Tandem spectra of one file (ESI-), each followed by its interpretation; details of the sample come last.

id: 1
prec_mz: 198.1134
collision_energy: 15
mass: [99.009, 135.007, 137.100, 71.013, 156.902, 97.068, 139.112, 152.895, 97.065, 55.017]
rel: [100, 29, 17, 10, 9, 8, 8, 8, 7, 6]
C10H16NO3-; most likely C10H17NO3 as [M-H]-. No structure assigned. Retention time: 6.0 min.
Peak formulas, by exact mass: 71.013 = C3H3O2-; 97.065 = C6H9O-; 99.009 = C4H3O3- (loss of C6H13N); 139.112 = C9H15O- (loss of CHNO2)

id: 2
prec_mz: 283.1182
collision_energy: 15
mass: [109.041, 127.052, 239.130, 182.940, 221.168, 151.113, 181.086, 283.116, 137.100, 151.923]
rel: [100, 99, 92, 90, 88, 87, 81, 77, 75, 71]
Mass differences fit CO2 to 239.130. Formula: undetermined. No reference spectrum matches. Retention time: 6.0 min.

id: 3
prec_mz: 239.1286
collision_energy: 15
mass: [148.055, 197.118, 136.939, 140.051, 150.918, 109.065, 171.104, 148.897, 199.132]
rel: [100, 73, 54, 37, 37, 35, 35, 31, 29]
Ion formula probably C13H19O4-. A better scan would help confirm this. Much of the strong signal is not assigned to this ion. Retention time: 6.0 min.

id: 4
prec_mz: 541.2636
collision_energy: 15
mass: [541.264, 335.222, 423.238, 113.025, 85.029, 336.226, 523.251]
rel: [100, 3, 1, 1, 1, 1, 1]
Ion formula probably C27H41O11-. A better scan would help confirm this. Retention time: 6.0 min.
Peak formulas, by exact mass: 85.029 = C4H5O2-; 113.025 = C5H5O3-; 335.222 = C20H31O4-; 423.238 = C23H35O7-; 523.251 = C27H39O10- (loss of H2O); 541.264 = C27H41O11- (precursor)

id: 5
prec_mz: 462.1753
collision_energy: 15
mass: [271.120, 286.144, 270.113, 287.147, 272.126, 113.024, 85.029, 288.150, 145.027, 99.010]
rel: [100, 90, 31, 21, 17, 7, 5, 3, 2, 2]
Ion formula probably C23H28NO9-. Retention time: 6.0 min.
Peak formulas, by exact mass: 85.029 = C4H5O2-; 113.024 = C5H5O3-; 270.113 = C16H16NO3-; 271.120 = C13H19O6-; 286.144 = C17H20NO3-

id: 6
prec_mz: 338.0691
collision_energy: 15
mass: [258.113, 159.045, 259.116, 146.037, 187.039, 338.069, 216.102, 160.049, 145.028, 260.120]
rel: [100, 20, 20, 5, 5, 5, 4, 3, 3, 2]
Mass differences fit SO3 to 258.113. Tentative formulas, best first: C15H16NO6S- (score 0.50, explains 75%). If right, neutral C15H17NO6S, [M-H]-. If C15H16NO6S-: fragments: 258.113 C15H16NO3-, 216.102 C13H14NO2-, 187.039 C11H7O3-, 159.045 C10H7O2-. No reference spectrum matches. Retention time: 6.1 min.

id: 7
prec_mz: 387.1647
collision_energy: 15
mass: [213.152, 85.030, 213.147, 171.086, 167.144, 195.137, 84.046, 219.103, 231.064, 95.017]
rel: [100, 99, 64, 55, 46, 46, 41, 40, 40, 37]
Ion formula probably C18H27O9-. A better scan would help confirm this. Retention time: 6.1 min.

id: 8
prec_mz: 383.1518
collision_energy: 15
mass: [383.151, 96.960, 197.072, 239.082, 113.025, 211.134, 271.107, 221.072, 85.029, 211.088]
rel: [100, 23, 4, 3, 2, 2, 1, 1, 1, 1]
C19H27O6S-; most likely C19H28O6S as [M-H]-. No structure assigned. A better scan would help confirm this. Retention time: 6.2 min.
Peak formulas, by exact mass: 85.029 = C4H5O2-; 96.960 = HO4S-; 113.025 = C5H5O3-; 211.134 = C12H19O3-; 383.151 = C19H27O6S- (precursor)
Ranked candidates for C19H28O6S [M-H]-: 3beta-sulfooxy-16alpha-hydroxy-androst-5-en-17-one, CC12CCC3C(CC=C4CC(OS(=O)(=O)O)CCC43C)C1CC(O)C2=O, p=20%; CC12CCC3C(C(O)C=C4CC(OS(=O)(=O)O)CCC43C)C1CCC2=O, p=6%; CC12CCC3C(CC=C4CC(O)(OS(=O)(=O)O)CCC43C)C1CCC2=O, p=5%; 11-ketoetiocholanolone sulfate, CC12CC(=O)C3C(CCC4CC(OS(=O)(=O)O)CCC43C)C1CCC2=O, p=5%; 19-hydroxy-17-oxoandrost-5-en-3-yl sulfuric acid, CC12CCC3C(CC=C4CC(OS(=O)(=O)O)CCC43CO)C1CCC2=O, p=4%; not listed, p=60%

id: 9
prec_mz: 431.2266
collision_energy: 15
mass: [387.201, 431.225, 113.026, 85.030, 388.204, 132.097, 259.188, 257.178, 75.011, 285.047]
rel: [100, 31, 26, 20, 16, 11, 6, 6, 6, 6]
Ion formula probably C21H35O9-. A better scan would help confirm this. Retention time: 6.2 min.
Peak formulas, by exact mass: 85.030 = C4H5O2-; 113.026 = C5H5O3-; 257.178 = C14H25O4-; 387.201 = C19H31O8- (loss of C2H4O); 431.225 = C21H35O9- (precursor)

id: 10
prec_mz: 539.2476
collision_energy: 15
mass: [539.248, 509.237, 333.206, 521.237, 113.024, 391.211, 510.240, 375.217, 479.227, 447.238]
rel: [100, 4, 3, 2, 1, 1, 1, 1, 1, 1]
Mass differences fit H2O to 521.237, CH2O to 509.237, C2H4O2 to 479.227. Tentative formulas, best first: C22H39N2O13- (score 0.31, explains 100%). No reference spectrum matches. Retention time: 6.2 min.

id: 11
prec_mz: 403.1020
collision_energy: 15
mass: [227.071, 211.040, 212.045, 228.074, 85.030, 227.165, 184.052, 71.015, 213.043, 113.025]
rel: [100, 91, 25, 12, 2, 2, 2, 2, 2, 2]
Ion formula probably C20H19O9-. Retention time: 6.2 min.
Peak formulas, by exact mass: 211.040 = C13H7O3-; 227.071 = C14H11O3-

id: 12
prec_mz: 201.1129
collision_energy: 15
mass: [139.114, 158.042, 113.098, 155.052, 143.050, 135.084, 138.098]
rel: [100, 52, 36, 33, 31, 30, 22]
C10H17O4-; most likely C10H18O4 as [M-H]-. No structure assigned. Much of the strong signal is not assigned to this ion. Retention time: 6.3 min.

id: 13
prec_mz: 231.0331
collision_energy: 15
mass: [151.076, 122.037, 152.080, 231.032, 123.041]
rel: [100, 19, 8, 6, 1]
Ion formula probably C9H11O5S-. This ion alone may not settle the call. Retention time: 6.3 min.
Peak formulas, by exact mass: 151.076 = C9H11O2- (loss of SO3); 231.032 = C9H11O5S- (precursor)

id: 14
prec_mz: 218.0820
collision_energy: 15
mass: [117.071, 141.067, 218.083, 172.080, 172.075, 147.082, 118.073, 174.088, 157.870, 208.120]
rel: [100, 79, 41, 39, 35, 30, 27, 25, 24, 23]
Ion formula probably C12H12NO3-. Retention time: 6.3 min.

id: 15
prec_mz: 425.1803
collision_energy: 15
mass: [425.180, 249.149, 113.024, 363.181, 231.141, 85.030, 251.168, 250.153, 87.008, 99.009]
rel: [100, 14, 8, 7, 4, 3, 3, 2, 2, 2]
Ion formula probably C21H29O9-. Retention time: 6.3 min.
Peak formulas, by exact mass: 85.030 = C4H5O2-; 87.008 = C3H3O3-; 99.009 = C4H3O3-; 113.024 = C5H5O3-; 231.141 = C15H19O2-; 249.149 = C15H21O3-; 363.181 = C20H27O6- (loss of CH2O3); 425.180 = C21H29O9- (precursor)
Ranked candidates for C21H30O9 [M-H]-: C=C(C(=O)O)C1CCC(C)C2CC(OC3OC(C(=O)O)C(O)C(O)C3O)C(C)=C2C1, p=9%; C=C(C(=O)OC1OC(C(=O)O)C(O)C(O)C1O)C1CCC(C)C2CC(O)C(C)=C2C1, p=5%; CC(C)C(=O)c1cc(COC(C)(C)C)ccc1OC1OC(C(=O)O)C(O)C(O)C1O, p=4%; not listed, p=82%

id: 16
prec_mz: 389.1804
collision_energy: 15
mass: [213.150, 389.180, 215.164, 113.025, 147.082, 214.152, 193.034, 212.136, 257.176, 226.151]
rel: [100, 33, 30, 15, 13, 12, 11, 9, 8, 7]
Ion formula probably C18H29O9-. Retention time: 6.3 min.
Peak formulas, by exact mass: 113.025 = C5H5O3-; 147.082 = C10H11O-; 213.150 = C12H21O3-; 215.164 = C12H23O3-; 257.176 = C14H25O4-; 389.180 = C18H29O9- (precursor)

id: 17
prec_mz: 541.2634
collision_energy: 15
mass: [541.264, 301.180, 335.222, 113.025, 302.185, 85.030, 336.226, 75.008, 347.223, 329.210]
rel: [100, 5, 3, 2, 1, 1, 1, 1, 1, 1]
C27H41O11-; most likely C25H38O9 as [M+CH3COO]-. No structure assigned. This ion alone may not settle the call. Retention time: 6.3 min.
Peak formulas, by exact mass: 75.008 = C2H3O3-; 85.030 = C4H5O2-; 113.025 = C5H5O3-; 301.180 = C19H25O3-; 329.210 = C21H29O3-; 335.222 = C20H31O4-; 347.223 = C21H31O4-; 541.264 = C27H41O11- (precursor)

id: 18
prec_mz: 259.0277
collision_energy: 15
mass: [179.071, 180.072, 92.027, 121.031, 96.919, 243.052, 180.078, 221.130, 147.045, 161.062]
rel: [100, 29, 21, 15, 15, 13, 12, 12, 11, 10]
Ion formula probably C10H11O6S-. A better scan would help confirm this. Retention time: 6.4 min.
Peak formulas, by exact mass: 147.045 = C9H7O2-; 161.062 = C10H9O2- (loss of H2O4S); 179.071 = C10H11O3- (loss of SO3)

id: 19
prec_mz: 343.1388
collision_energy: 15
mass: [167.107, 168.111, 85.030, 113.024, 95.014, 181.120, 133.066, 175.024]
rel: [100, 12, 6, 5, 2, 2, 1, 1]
C16H23O8-; most likely C16H24O8 as [M-H]-. No structure assigned. A better scan would help confirm this. Retention time: 6.5 min.
Peak formulas, by exact mass: 85.030 = C4H5O2-; 113.024 = C5H5O3-; 167.107 = C10H15O2-

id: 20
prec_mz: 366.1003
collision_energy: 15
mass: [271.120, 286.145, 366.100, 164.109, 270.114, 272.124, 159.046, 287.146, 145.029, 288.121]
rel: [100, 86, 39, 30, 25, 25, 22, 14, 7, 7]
C17H20NO6S-; most likely C17H21NO6S as [M-H]-. No structure assigned. Retention time: 6.5 min.
Peak formulas, by exact mass: 145.029 = C9H5O2-; 159.046 = C10H7O2-; 164.109 = C10H14NO-; 270.114 = C16H16NO3- (loss of CH4O3S); 286.145 = C17H20NO3- (loss of SO3); 366.100 = C17H20NO6S- (precursor)
Ranked candidates for C17H21NO6S [M-H]-: COc1cc(C=CC=CC(=O)N2CCCCC2)ccc1OS(=O)(=O)O (in silico), p=12%; COc1ccc(C=CC=CC(=O)N2CCCCC2)cc1OS(=O)(=O)O (in silico), p=3%; not listed, p=85%

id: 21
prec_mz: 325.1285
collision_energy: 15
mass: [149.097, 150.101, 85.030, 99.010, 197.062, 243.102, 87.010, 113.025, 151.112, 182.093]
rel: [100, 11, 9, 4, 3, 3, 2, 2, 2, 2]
C16H21O7-; most likely C16H22O7 as [M-H]-. No structure assigned. Retention time: 6.6 min.
Peak formulas, by exact mass: 85.030 = C4H5O2-; 149.097 = C10H13O-

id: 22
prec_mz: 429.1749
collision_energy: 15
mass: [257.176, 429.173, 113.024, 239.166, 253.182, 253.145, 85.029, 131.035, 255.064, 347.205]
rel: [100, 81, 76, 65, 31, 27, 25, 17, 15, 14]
Mass differences fit C6H8O6 to 253.145. Formula: undetermined. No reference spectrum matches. Retention time: 6.6 min.

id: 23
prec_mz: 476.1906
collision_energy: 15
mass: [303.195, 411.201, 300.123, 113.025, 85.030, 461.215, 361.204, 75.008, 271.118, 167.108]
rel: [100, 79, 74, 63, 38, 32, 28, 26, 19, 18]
Tentative formulas, best first: C28H30NO4S- (score 0.16, explains 91%). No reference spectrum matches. Retention time: 6.6 min.

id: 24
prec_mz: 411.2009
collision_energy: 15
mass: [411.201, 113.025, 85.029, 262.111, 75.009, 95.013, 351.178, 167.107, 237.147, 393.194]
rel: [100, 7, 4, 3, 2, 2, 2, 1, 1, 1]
Ion formula probably C21H31O8-. Retention time: 6.6 min.
Peak formulas, by exact mass: 75.009 = C2H3O3-; 85.029 = C4H5O2-; 95.013 = C5H3O2-; 113.025 = C5H5O3-; 167.107 = C10H15O2-; 393.194 = C21H29O7- (loss of H2O); 411.201 = C21H31O8- (precursor)

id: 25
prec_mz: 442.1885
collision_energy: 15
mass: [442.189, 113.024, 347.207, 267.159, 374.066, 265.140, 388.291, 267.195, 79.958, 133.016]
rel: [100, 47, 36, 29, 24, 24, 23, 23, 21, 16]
Formula: undetermined. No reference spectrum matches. Retention time: 6.7 min.

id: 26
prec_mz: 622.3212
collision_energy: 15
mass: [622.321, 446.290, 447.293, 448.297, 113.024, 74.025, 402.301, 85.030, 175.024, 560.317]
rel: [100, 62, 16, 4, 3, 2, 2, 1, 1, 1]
Mass differences fit C6H8O6 to 446.290. Tentative formulas, best first: C32H48NO11- (score 0.36, explains 96%). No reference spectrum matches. Retention time: 6.7 min.

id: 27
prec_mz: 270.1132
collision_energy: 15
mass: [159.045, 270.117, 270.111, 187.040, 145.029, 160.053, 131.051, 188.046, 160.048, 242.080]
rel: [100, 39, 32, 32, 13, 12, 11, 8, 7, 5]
Ion formula probably C16H16NO3-. Retention time: 6.7 min.
Peak formulas, by exact mass: 131.051 = C9H7O-; 145.029 = C9H5O2-; 159.045 = C10H7O2-; 187.040 = C11H7O3- (loss of C5H9N); 270.111 = C16H16NO3- (precursor); 270.117 = C16H16NO3- (precursor)

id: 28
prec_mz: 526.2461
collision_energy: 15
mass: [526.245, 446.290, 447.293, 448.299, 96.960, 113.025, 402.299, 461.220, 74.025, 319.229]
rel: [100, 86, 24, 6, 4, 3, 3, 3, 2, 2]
Ion formula probably C26H40NO8S-. Retention time: 6.8 min.
Peak formulas, by exact mass: 96.960 = HO4S-; 446.290 = C26H40NO5- (loss of SO3); 526.245 = C26H40NO8S- (precursor)

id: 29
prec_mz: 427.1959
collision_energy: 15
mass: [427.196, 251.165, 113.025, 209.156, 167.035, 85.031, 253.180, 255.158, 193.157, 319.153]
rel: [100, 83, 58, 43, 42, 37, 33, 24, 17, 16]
Ion formula probably C21H31O9-. Retention time: 6.8 min.
Peak formulas, by exact mass: 85.031 = C4H5O2-; 113.025 = C5H5O3-; 167.035 = C8H7O4-; 209.156 = C13H21O2-; 251.165 = C15H23O3-; 253.180 = C15H25O3-; 319.153 = C18H23O5-; 427.196 = C21H31O9- (precursor)

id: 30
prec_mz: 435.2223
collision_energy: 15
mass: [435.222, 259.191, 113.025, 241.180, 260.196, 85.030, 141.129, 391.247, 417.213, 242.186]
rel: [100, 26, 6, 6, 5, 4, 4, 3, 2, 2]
Ion formula probably C20H35O10-. This ion alone may not settle the call. Retention time: 6.8 min.
Peak formulas, by exact mass: 85.030 = C4H5O2-; 113.025 = C5H5O3-; 141.129 = C9H17O-; 241.180 = C14H25O3-; 259.191 = C14H27O4-; 417.213 = C20H33O9- (loss of H2O); 435.222 = C20H35O10- (precursor)

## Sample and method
Acquired on: Waters SYNAPT G2-S
